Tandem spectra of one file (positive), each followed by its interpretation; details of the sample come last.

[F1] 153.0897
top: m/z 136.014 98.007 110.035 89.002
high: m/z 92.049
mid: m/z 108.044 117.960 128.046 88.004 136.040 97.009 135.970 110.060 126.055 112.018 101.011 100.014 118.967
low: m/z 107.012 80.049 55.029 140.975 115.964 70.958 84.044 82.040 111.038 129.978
Low-mass fragments fit 110.060 C6H8NO+, 110.035 C4H4N3O+, 108.044 C6H6NO+, 92.049 C6H6N+. tR 1.0 min.

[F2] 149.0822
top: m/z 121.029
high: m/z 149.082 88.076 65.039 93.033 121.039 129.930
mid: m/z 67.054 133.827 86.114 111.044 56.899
Ion formula C7H9N4+; adduct and structure open. A better scan would help confirm this. tR 1.0 min.

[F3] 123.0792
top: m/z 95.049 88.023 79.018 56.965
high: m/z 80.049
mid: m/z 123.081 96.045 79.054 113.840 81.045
Tentative composition C2H12N4P+. Possibly formed in the source. tR 1.0 min.

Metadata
Organism or sample type: Mus musculus
MS platform: Q Exactive
Study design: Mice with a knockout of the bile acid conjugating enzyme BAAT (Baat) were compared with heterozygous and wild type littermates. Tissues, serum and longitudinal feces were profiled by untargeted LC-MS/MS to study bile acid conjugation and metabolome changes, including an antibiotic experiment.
Sample: material: ileum; extract: 70% methanol
Title: BAAT knockout mouse metabolome
Keywords: Mouse, bile acid, BAAT
